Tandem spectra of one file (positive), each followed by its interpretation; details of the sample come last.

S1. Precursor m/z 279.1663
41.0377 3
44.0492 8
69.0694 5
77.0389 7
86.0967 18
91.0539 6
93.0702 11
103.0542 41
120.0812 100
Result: By mass alone: 93.0702 C7H9+, 86.0967 C5H12N+, 77.0389 C6H5+, 69.0694 C5H9+, 44.0492 C2H6N+. Often a marker: 86.0967 (leucine or isoleucine immonium); isomers are possible. Tentative formulas, best first: C10H23N4O5+, score 0.17. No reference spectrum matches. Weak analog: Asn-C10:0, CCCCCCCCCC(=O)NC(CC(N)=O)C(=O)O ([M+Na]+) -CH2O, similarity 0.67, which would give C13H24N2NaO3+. Eluted at 170 s.

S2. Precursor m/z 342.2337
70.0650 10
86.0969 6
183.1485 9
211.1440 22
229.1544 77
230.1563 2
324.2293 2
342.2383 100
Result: By mass alone: 86.0969 C5H12N+, 70.0650 C4H8N+. No formula scored well. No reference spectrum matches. Eluted at 168 s.

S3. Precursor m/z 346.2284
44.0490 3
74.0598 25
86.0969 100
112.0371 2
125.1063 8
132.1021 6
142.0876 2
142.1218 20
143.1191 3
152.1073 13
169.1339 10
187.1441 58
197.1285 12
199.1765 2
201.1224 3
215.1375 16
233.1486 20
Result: By mass alone: 169.1339 C9H17N2O+, 132.1021 C6H14NO2+, 86.0969 C5H12N+, 74.0598 C3H8NO+. Often a marker: 86.0969 (leucine or isoleucine immonium); isomers are possible. No formula scored well. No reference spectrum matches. Eluted at 170 s.

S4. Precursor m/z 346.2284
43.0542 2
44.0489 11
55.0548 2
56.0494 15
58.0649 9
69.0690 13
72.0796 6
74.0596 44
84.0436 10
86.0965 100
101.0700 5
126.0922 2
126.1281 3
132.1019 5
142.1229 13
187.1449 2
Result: By mass alone: 142.1229 C8H16NO+, 86.0965 C5H12N+, 84.0436 C4H6NO+, 74.0596 C3H8NO+, 69.0690 C5H9+, 58.0649 C3H8N+, 56.0494 C3H6N+, 44.0489 C2H6N+. Often a marker: 86.0965 (leucine or isoleucine immonium); isomers are possible. No formula scored well. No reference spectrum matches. Eluted at 166 s.

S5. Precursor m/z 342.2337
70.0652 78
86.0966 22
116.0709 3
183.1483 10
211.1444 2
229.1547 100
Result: By mass alone: 86.0966 C5H12N+, 70.0652 C4H8N+. Often a marker: 86.0966 (leucine or isoleucine immonium), 70.0652 (proline immonium); isomers are possible. No formula scored well. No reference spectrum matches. Eluted at 167 s.

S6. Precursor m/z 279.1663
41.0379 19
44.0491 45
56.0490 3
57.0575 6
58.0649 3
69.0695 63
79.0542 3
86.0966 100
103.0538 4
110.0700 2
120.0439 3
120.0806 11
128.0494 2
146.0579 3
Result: By mass alone: 86.0966 C5H12N+, 69.0695 C5H9+, 44.0491 C2H6N+, 41.0379 C3H5+. Often a marker: 86.0966 (leucine or isoleucine immonium); isomers are possible. No formula scored well. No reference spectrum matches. Eluted at 168 s.

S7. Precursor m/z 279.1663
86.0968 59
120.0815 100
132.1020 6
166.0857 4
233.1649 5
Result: By mass alone: 120.0815 C8H10N+, 86.0968 C5H12N+. Often a marker: 120.0815 (phenylalanine immonium), 86.0968 (leucine or isoleucine immonium); isomers are possible. Tentative formulas, best first: C10H23N4O5+, score 0.13. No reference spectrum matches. Eluted at 170 s.

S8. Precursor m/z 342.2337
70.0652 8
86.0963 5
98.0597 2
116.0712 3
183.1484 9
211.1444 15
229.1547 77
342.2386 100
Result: By mass alone: 86.0963 C5H12N+, 70.0652 C4H8N+. No formula scored well. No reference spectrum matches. Eluted at 167 s.

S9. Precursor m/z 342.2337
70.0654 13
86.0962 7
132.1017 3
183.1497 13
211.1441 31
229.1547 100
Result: By mass alone: 86.0962 C5H12N+, 70.0654 C4H8N+. No formula scored well. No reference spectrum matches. Eluted at 171 s.

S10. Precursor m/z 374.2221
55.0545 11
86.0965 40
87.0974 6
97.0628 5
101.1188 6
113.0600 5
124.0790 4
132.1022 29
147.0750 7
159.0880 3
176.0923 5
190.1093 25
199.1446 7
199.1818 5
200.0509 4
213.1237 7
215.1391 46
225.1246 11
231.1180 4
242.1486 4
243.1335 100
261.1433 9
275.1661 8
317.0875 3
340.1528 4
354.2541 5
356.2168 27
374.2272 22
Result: By mass alone: 132.1022 C6H14NO2+, 113.0600 C6H9O2+, 86.0965 C5H12N+, 55.0545 C4H7+. Often a marker: 86.0965 (leucine or isoleucine immonium); isomers are possible. No formula scored well. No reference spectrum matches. Eluted at 170 s.

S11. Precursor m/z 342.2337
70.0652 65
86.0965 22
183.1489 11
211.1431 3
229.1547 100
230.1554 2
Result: By mass alone: 86.0965 C5H12N+, 70.0652 C4H8N+. Often a marker: 86.0965 (leucine or isoleucine immonium), 70.0652 (proline immonium); isomers are possible. No formula scored well. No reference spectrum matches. Eluted at 168 s.

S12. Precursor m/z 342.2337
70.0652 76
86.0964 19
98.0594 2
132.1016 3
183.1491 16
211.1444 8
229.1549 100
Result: By mass alone: 86.0964 C5H12N+, 70.0652 C4H8N+. Often a marker: 86.0964 (leucine or isoleucine immonium), 70.0652 (proline immonium); isomers are possible. No formula scored well. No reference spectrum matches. Eluted at 171 s.

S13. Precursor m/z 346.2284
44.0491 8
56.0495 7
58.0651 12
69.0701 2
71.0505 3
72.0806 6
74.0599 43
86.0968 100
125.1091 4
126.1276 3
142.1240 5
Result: By mass alone: 86.0968 C5H12N+, 74.0599 C3H8NO+, 72.0806 C4H10N+, 58.0651 C3H8N+, 56.0495 C3H6N+, 44.0491 C2H6N+. Often a marker: 86.0968 (leucine or isoleucine immonium); isomers are possible. No formula scored well. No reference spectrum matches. Eluted at 170 s.

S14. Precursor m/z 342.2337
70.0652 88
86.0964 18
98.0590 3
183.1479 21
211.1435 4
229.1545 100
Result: By mass alone: 86.0964 C5H12N+, 70.0652 C4H8N+. Often a marker: 86.0964 (leucine or isoleucine immonium), 70.0652 (proline immonium); isomers are possible. No formula scored well. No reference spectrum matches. Eluted at 169 s.

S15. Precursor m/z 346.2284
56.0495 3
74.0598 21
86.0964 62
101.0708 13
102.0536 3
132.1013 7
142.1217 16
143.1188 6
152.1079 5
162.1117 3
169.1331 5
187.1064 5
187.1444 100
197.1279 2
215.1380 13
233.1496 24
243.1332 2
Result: By mass alone: 101.0708 C4H9N2O+, 86.0964 C5H12N+, 74.0598 C3H8NO+. Often a marker: 86.0964 (leucine or isoleucine immonium); isomers are possible. No formula scored well. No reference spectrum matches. Eluted at 166 s.

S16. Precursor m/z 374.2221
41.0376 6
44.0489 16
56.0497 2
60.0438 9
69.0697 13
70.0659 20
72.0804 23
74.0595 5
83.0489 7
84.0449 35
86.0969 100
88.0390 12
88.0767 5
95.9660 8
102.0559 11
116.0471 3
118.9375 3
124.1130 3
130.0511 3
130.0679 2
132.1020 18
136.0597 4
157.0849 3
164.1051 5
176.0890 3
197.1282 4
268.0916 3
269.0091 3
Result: By mass alone: 102.0559 C4H8NO2+, 88.0390 C3H6NO2+, 86.0969 C5H12N+, 84.0449 C4H6NO+, 72.0804 C4H10N+, 70.0659 C4H8N+, 69.0697 C5H9+, 44.0489 C2H6N+. Often a marker: 86.0969 (leucine or isoleucine immonium), 84.0449 (glutamate or glutamine fragment), 70.0659 (proline immonium); isomers are possible. No formula scored well. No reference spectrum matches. Eluted at 171 s.

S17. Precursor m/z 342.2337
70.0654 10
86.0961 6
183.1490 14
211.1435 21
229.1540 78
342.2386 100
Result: By mass alone: 86.0961 C5H12N+, 70.0654 C4H8N+. No formula scored well. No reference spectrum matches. Eluted at 169 s.

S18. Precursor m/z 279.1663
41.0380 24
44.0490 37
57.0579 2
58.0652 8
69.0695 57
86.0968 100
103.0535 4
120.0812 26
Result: By mass alone: 86.0968 C5H12N+, 69.0695 C5H9+, 58.0652 C3H8N+, 44.0490 C2H6N+, 41.0380 C3H5+. Often a marker: 86.0968 (leucine or isoleucine immonium); isomers are possible. Tentative formulas, best first: C10H23N4O5+, score 0.19. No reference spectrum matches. Eluted at 166 s.

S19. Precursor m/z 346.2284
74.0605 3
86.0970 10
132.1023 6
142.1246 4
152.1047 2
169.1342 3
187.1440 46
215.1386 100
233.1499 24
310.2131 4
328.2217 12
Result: By mass alone: 132.1023 C6H14NO2+, 86.0970 C5H12N+. No formula scored well. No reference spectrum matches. Eluted at 170 s.

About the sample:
Organism or sample type: Penicillium atrosanguineum
Acquired on: 6545 Q-TOF LC/MS
Preparation in this study: Fungal culture extracts analysed by LC-MS on an Agilent 6545 Q-TOF.
Dataset: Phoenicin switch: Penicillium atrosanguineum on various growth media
